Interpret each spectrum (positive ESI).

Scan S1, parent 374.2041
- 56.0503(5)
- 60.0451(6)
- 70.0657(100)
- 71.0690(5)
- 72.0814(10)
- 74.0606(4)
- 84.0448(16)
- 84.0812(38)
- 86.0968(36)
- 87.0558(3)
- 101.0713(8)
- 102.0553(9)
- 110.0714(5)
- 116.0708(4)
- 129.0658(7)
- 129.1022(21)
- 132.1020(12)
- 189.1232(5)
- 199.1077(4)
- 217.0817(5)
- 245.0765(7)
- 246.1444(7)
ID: Ion formula probably C15H28N5O6+. The call may need more than this one scan. Confidence 0.54. RT 117 s.
Peaks: 56.0503 C3H6N+; 60.0451 C2H6NO+; 70.0657 C4H8N+; 72.0814 C4H10N+; 74.0606 C3H8NO+; 84.0448 C4H6NO+; 84.0812 C5H10N+; 86.0968 C5H12N+; 101.0713 C4H9N2O+; 102.0553 C4H8NO2+; 110.0714 C5H8N3+; 116.0708 C5H10NO2+; 129.0658 C5H9N2O2+; 129.1022 C6H13N2O+; 132.1020 C6H14NO2+; 189.1232 C8H17N2O3+ (C7H11N3O3 lost); 199.1077 C9H15N2O3+ (C6H13N3O3 lost); 217.0817 C8H13N2O5+ (C7H15N3O lost); 246.1444 C10H20N3O4+ (C5H8N2O2 lost)

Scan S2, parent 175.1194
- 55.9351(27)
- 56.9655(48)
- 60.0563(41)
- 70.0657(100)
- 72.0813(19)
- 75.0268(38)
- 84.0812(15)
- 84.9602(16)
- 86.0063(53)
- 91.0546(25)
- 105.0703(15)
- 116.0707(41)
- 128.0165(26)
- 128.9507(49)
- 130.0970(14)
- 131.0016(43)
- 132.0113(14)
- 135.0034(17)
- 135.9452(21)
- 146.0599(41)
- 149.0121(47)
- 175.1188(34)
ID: [M+H]+ of C6H14N4O2; a weak lead is Arginine, NC(N)=NCCCC(N)C(=O)O or something close to it. Some main peaks are unassigned, so the spectrum may be mixed. RT 118 s.

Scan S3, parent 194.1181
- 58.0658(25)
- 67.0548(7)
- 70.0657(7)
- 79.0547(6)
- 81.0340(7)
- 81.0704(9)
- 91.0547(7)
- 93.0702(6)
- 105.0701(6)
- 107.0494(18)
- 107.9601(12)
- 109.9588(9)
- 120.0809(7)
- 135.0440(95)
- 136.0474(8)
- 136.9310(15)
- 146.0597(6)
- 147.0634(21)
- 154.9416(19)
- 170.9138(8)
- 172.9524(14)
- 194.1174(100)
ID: C11H16NO2+; most likely C11H15NO2 as [M+H]+. No structure assigned. Confidence 0.76. RT 118 s.
Peaks: 58.0658 C3H8N+ (C8H8O2 lost); 67.0548 C5H7+ (C6H9NO2 lost); 70.0657 C4H8N+ (C7H8O2 lost); 79.0547 C6H7+ (C5H9NO2 lost); 81.0340 C5H5O+ (C6H11NO lost); 81.0704 C6H9+ (C5H7NO2 lost); 91.0547 C7H7+ (C4H9NO2 lost); 93.0702 C7H9+ (C4H7NO2 lost); 105.0701 C8H9+ (C3H7NO2 lost); 107.0494 C7H7O+ (C4H9NO lost); 120.0809 C8H10N+ (C3H6O2 lost); 135.0440 C8H7O2+ (C3H9N lost); 146.0597 C9H8NO+ (C2H8O lost); 194.1174 C11H16NO2+ (precursor)

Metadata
Species: Mus musculus
Mass spectrometer: Q Exactive Plus
Sample: material: large intestine tissue; treatment: benznidazole; intestine segment position: C; time: 10 days of treatment; health: acute Chagas disease (T. cruzi infected)
Title: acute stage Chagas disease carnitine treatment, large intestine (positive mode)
